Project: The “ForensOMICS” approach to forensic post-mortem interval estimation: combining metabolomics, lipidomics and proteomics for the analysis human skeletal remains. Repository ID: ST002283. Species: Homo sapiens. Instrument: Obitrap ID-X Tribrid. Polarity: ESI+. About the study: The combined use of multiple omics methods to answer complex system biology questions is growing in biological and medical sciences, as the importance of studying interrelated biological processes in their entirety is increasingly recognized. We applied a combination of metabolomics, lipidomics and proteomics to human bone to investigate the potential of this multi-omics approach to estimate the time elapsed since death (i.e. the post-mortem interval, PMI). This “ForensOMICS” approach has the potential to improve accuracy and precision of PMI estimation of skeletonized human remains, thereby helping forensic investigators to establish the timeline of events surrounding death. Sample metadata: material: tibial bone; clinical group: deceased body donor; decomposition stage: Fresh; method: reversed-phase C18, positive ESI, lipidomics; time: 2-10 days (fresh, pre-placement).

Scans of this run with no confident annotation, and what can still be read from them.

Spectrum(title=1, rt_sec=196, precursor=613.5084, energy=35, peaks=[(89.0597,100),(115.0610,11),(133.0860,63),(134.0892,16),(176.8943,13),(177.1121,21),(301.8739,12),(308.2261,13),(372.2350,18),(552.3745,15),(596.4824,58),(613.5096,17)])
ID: Precursor loses NH3 to 596.4824. Small ions: 89.0597 C4H9O2+. Commonly read as 89.0597 (polyethylene glycol unit), though other structures fit. Formula: undetermined. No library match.

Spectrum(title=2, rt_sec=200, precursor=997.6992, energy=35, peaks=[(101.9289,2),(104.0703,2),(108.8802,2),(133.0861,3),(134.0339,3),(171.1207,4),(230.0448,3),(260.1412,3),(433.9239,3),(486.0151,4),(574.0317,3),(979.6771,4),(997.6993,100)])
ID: Best ion formula, uncertain: C50H102NaO17+. This ion alone may not settle the call.

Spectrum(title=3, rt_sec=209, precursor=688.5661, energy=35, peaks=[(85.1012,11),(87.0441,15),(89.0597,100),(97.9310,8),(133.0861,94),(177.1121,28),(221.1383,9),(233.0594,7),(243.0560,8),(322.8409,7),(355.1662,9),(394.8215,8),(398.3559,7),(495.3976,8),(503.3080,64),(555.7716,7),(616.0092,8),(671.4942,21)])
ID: Small ions: 89.0597 C4H9O2+, 87.0441 C4H7O2+, 85.1012 C6H13+. Commonly read as 89.0597 (polyethylene glycol unit), though other structures fit. Formula: undetermined. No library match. The spectrum may be mixed.

Spectrum(title=4, rt_sec=212, precursor=556.4424, energy=35, z="1+", peaks=[(75.9379,8),(77.0251,8),(85.1012,14,"C6H13+"),(87.0441,15,"C4H7O2+"),(89.0597,100,"C4H9O2+"),(133.0860,69),(177.1126,30,"C8H17O4+"),(221.1392,9,"C10H21O5+"),(286.2630,9),(371.2292,17,"C16H35O9+"),(538.5130,9)])
ID: Tentatively Octaethylene glycol monododecyl ether, CCCCCCCCCCCCOCCOCCOCCOCCOCCOCCOCCOCCO or a related isomer (C28H58O9, [M+NH4]+). Likely class: Organooxygen compounds. (p = 0.52) The spectrum may be mixed.
Candidates for C28H58O9 [M+NH4]+, with the chance of each: 42% Octaethylene glycol monododecyl ether, CCCCCCCCCCCCOCCOCCOCCOCCOCCOCCOCCOCCO; 58% none of these

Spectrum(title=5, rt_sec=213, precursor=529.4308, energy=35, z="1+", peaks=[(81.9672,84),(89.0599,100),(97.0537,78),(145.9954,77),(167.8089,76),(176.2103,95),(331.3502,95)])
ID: Composition C30H58NO6+; not identified further. The selected precursor is its M+1 isotope peak. The spectrum may be mixed.

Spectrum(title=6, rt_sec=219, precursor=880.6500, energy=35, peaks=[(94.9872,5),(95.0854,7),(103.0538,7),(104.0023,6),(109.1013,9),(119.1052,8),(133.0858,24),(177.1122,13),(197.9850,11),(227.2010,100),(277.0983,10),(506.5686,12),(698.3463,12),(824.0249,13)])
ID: Small ions: 109.1013 C8H13+, 103.0538 C8H7+, 95.0854 C7H11+. Formula: undetermined. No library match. The spectrum may be mixed.

Spectrum(title=7, rt_sec=224, precursor=531.3882, energy=35, z="1+", peaks=[(71.0855,16,"C5H11+"),(89.0597,100),(91.9298,17),(103.0755,17,"C5H11O2+"),(133.0861,60),(148.1504,17),(150.9643,20),(177.1121,31),(252.9295,17),(328.2681,22),(488.4087,17)])
ID: Best ion formula, uncertain: C27H56NaO8+. (p = 0.56).
Candidates for C27H56O8 [M+Na]+, with the chance of each: 30% CCCCCCCCCCCCCOCCOCCOCCOCCOCCOCCOCCO; 70% none of these

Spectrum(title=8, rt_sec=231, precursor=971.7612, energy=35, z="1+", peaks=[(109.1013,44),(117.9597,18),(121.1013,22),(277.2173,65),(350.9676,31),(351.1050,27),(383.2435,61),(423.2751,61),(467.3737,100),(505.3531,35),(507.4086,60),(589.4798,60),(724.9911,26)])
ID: Small ions: 121.1013 C9H13+, 109.1013 C8H13+. Formula: undetermined. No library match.

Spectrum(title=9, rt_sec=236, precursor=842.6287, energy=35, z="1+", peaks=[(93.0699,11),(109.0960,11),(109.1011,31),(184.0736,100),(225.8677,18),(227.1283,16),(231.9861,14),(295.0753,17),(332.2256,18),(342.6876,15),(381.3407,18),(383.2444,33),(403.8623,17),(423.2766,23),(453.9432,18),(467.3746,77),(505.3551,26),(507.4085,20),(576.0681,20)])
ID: Small ions: 109.1011 C8H13+, 93.0699 C7H9+. Formula: undetermined. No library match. The spectrum may be mixed.

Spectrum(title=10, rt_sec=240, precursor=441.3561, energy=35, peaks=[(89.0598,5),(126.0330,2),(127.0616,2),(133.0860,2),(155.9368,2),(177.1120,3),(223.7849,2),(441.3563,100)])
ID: Tentatively 2-[2-[2-(2-hexadecoxyethoxy)ethoxy]ethoxy]ethanol, CCCCCCCCCCCCCCCCOCCOCCOCCOCCO or a related isomer (C24H50O5, [M+Na]+). (p = 0.55).
Candidates for C24H50O5 [M+Na]+, with the chance of each: 55% 2-[2-[2-(2-hexadecoxyethoxy)ethoxy]ethoxy]ethanol, CCCCCCCCCCCCCCCCOCCOCCOCCOCCO; 45% none of these

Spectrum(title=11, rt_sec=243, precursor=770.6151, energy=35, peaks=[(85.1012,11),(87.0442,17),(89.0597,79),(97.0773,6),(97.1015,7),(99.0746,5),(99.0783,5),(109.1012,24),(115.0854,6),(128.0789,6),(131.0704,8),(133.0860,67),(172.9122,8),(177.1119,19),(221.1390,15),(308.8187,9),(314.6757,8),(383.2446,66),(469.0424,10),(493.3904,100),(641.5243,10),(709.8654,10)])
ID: Small ions: 131.0704 C6H11O3+, 109.1012 C8H13+, 97.1015 C7H13+, 89.0597 C4H9O2+, 87.0442 C4H7O2+, 85.1012 C6H13+. Commonly read as 89.0597 (polyethylene glycol unit), though other structures fit. Formula: undetermined. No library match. The spectrum may be mixed.

Spectrum(title=12, rt_sec=246, precursor=716.5234, energy=35, peaks=[(83.0859,14,"C6H11+"),(85.1016,16,"C6H13+"),(87.0447,26,"C4H7O2+"),(89.0603,82),(97.1019,30,"C7H13+"),(103.0397,28,"C4H7O3+"),(109.1018,16,"C8H13+"),(125.0970,43,"C8H13O+"),(133.0869,54),(171.1027,17),(177.1134,24),(189.1135,22),(227.1298,100,"C15H17NO+•"),(241.2182,40),(383.2461,15,"C24H33NO3+•"),(397.2261,87),(415.2370,70),(467.3749,20,"C28H51O5+"),(503.3120,42,"C26H48O7P+"),(511.4042,67),(517.2870,13),(595.9297,10),(655.9742,11),(681.5001,61)])
ID: Best ion formula, uncertain: C39H75NO8P+.

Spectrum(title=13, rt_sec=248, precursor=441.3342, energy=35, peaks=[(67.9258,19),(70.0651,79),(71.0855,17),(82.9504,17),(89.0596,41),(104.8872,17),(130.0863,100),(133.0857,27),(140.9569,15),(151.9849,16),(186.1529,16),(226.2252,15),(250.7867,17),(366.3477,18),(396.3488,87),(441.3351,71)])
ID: Small ions: 130.0863 C6H12NO2+, 89.0596 C4H9O2+, 71.0855 C5H11+, 70.0651 C4H8N+. Commonly read as 89.0596 (polyethylene glycol unit), 70.0651 (proline immonium), though other structures fit. Formula: undetermined. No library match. The spectrum may be mixed.

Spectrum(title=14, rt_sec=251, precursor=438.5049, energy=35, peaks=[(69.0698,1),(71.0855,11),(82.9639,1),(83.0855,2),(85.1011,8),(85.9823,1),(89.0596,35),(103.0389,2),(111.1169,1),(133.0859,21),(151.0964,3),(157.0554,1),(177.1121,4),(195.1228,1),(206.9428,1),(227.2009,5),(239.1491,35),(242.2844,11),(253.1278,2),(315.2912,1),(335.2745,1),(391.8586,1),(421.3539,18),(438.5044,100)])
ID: Small ions: 103.0389 C4H7O3+, 89.0596 C4H9O2+, 85.1011 C6H13+, 83.0855 C6H11+, 71.0855 C5H11+. Commonly read as 89.0596 (polyethylene glycol unit), though other structures fit. Formula: undetermined. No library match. The spectrum may be mixed.

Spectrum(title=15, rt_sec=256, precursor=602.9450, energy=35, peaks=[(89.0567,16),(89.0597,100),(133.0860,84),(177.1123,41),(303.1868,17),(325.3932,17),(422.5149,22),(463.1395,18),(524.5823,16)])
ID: Small ions: 89.0597 C4H9O2+. Commonly read as 89.0597 (polyethylene glycol unit), though other structures fit. Formula: undetermined. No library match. The spectrum may be mixed.

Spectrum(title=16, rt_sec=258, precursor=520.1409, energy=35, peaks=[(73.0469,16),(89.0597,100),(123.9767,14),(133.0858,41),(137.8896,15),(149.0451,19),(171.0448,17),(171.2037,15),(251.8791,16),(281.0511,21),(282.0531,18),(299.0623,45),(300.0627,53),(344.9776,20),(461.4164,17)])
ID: Small ions: 89.0597 C4H9O2+. Commonly read as 89.0597 (polyethylene glycol unit), though other structures fit. Formula: undetermined. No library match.

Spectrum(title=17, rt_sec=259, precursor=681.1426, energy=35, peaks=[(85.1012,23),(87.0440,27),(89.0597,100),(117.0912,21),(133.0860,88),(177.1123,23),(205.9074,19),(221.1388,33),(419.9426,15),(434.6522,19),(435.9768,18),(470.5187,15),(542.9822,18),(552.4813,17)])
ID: Tentative formulas, best first: C28H29N2O18+ (score 0.67, explains 66%). If C28H29N2O18+: main product ions: 177.1123 C8H17O4+, 117.0912 C6H13O2+, 89.0597 C4H9O2+, 87.0440 C4H7O2+, 85.1012 C6H13+. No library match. The spectrum may be mixed.

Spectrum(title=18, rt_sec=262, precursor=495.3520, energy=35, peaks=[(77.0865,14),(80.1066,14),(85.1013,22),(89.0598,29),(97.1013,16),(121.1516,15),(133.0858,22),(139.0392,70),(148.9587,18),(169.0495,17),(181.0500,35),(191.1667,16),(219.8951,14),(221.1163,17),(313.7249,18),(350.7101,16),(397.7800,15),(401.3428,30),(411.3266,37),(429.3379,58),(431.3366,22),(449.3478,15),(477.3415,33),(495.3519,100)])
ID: Precursor loses H2O to 477.3415, CH2O2 + H2O to 431.3366. Small ions: 139.0392 C7H7O3+, 97.1013 C7H13+, 89.0598 C4H9O2+, 85.1013 C6H13+. Commonly read as 89.0598 (polyethylene glycol unit), though other structures fit. Formula: undetermined. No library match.

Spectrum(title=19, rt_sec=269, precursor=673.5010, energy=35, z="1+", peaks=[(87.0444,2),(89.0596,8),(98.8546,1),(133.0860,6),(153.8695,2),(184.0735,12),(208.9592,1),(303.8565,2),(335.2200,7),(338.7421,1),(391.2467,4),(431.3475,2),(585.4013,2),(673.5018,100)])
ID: Small ions: 89.0596 C4H9O2+, 87.0444 C4H7O2+. Commonly read as 89.0596 (polyethylene glycol unit), though other structures fit. Formula: undetermined. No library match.
